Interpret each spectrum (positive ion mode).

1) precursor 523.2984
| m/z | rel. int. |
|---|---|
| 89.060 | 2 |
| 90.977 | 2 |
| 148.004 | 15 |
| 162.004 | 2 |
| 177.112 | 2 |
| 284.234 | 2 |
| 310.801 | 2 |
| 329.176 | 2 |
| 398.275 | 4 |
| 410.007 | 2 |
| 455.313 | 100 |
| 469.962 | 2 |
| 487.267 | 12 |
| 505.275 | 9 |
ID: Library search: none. Ranked ion formulas (unconfirmed): C25H44N2NaO8+ 0.18. RT 515 s.

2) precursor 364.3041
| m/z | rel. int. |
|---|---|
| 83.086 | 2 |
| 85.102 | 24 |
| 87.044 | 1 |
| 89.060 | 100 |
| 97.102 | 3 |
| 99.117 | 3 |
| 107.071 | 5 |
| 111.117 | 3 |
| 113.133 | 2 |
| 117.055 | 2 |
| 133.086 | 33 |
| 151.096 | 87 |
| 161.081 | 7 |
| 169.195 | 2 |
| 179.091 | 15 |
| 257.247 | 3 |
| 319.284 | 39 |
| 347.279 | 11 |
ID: [M+NH4]+ of C19H38O5; a weak lead is 2-[2-(2-dodecoxyethoxy)ethoxy]ethyl formate, CCCCCCCCCCCCOCCOCCOCCOC=O or something close to it. Estimated probability 0.60. RT 432 s.
Structure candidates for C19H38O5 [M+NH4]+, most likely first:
  2-[2-(2-dodecoxyethoxy)ethoxy]ethyl formate, CCCCCCCCCCCCOCCOCCOCCOC=O: 60%
  not listed: 40%
Peaks:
  85.102: C6H13+
  107.071: C4H11O3+
  151.096: C6H15O4+
  161.081: C7H13O4+
  179.091: C7H15O5+
  319.284: C18H39O4+ (loss of CH3NO)
  347.279: C19H39O5+ (loss of NH3)

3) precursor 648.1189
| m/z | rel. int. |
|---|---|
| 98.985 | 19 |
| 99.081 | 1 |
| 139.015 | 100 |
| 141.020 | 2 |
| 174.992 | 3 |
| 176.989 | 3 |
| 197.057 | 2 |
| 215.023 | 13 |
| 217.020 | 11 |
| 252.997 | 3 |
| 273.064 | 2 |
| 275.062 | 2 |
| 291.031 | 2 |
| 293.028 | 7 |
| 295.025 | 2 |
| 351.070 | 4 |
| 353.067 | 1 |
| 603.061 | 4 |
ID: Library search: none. Ranked ion formulas (unconfirmed): C20H32N3O17P2+ 0.32. RT 392 s.

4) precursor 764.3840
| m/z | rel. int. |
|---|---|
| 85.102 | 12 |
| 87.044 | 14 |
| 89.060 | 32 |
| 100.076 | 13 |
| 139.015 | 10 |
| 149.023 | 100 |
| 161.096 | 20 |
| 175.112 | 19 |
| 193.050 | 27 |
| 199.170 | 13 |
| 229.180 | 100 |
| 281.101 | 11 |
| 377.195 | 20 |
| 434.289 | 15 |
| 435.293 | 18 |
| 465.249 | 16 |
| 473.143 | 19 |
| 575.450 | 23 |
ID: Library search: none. No formula scored well. Small ions: 89.060 C4H9O2+, 87.044 C4H7O2+, 85.102 C6H13+. RT 402 s.

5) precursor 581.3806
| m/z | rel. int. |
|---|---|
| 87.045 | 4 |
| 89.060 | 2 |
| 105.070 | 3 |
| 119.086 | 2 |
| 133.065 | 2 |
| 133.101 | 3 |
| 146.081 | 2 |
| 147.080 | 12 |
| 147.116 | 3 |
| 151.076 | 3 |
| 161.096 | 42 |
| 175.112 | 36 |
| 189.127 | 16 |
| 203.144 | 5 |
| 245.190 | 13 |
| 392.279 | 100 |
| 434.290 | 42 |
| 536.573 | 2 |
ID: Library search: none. Ranked ion formulas (unconfirmed): C29H58O9P+ 0.34; C31H53N2O8+ 0.09. RT 408 s.

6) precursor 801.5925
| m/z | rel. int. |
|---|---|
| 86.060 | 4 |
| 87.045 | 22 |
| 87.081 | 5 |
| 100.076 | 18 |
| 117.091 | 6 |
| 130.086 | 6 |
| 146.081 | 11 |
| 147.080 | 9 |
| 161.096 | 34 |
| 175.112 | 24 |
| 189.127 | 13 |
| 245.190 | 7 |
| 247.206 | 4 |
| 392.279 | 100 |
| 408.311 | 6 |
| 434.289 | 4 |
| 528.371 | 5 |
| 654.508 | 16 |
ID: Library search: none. No formula scored well. Small ions: 146.081 C6H12NO3+, 100.076 C5H10NO+, 87.081 C5H11O+, 87.045 C4H7O2+. RT 407 s.

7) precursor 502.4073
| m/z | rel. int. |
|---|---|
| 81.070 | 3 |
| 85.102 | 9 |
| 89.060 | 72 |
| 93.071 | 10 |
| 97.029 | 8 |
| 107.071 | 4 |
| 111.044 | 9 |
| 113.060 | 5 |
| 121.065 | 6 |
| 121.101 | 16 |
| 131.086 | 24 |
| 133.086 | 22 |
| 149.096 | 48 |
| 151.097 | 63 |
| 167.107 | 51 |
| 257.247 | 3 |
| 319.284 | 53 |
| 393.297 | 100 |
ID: C28H56NO6+; most likely C28H52O6 as [M+NH4]+. No structure assigned. Estimated probability 0.76. RT 471 s.
Peaks:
  85.102: C6H13+
  93.071: C7H9+
  97.029: C5H5O2+
  111.044: C6H7O2+
  113.060: C6H9O2+
  121.065: C8H9O+
  121.101: C9H13+
  131.086: C10H11+
  149.096: C10H13O+
  151.097: C6H15O4+
  167.107: C10H15O2+
  319.284: C18H39O4+

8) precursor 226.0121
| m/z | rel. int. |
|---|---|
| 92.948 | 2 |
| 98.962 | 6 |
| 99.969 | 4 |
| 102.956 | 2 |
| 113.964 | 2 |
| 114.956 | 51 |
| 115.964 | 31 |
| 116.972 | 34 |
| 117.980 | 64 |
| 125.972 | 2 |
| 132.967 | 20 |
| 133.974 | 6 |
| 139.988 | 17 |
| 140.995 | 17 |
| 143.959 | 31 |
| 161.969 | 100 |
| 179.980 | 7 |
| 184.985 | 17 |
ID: Likely inorganic or metal-containing ion. Estimated probability 0.80. RT 543 s.

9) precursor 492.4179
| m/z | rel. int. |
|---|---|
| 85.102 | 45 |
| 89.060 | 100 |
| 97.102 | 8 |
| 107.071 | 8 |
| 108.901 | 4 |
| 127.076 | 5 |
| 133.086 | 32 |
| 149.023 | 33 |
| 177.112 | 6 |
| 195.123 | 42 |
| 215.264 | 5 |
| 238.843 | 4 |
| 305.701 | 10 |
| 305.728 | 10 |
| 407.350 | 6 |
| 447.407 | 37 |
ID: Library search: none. No formula scored well. Small ions: 107.071 C4H11O3+, 97.102 C7H13+, 89.060 C4H9O2+, 85.102 C6H13+. RT 526 s.

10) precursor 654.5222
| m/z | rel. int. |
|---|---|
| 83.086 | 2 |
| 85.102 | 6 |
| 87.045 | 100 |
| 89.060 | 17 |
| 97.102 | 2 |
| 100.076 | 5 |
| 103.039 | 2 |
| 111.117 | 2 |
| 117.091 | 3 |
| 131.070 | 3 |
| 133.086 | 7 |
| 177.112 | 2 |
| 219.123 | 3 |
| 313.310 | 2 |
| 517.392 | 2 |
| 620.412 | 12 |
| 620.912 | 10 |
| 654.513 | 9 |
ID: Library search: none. Ranked ion formulas (unconfirmed): C38H73NO5P+ 0.10. Small ions: 89.060 C4H9O2+, 87.045 C4H7O2+, 85.102 C6H13+. RT 477 s.

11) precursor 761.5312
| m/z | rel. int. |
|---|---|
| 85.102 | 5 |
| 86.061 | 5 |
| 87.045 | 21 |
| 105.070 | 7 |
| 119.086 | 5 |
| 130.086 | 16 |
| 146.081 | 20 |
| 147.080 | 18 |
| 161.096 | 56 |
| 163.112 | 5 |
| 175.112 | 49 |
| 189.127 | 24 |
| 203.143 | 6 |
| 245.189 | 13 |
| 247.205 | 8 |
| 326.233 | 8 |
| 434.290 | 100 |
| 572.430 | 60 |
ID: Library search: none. No formula scored well. Small ions: 146.081 C6H12NO3+, 119.086 C9H11+, 105.070 C8H9+, 87.045 C4H7O2+, 86.061 C4H8NO+, 85.102 C6H13+. RT 398 s.

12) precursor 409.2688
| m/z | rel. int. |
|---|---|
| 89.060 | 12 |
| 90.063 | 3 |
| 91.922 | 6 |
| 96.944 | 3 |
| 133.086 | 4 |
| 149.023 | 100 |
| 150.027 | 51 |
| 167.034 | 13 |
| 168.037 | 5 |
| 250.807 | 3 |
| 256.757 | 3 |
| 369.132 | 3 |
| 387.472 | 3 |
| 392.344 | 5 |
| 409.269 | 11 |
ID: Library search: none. Ranked ion formulas (unconfirmed): C22H37N2O5+ 0.16. Small ions: 89.060 C4H9O2+. RT 472 s.

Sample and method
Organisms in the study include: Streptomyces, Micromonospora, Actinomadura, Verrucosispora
Instrument: Q Exactive
Study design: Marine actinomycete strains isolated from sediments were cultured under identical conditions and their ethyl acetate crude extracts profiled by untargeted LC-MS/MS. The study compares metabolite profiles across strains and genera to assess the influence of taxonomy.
Time: 7 days
Extract: ethyl acetate
Strain: PTE-015
Material: bacterial culture crude extract
Method: Q Exactive, C18, positive mode
Medium: medium A1
Data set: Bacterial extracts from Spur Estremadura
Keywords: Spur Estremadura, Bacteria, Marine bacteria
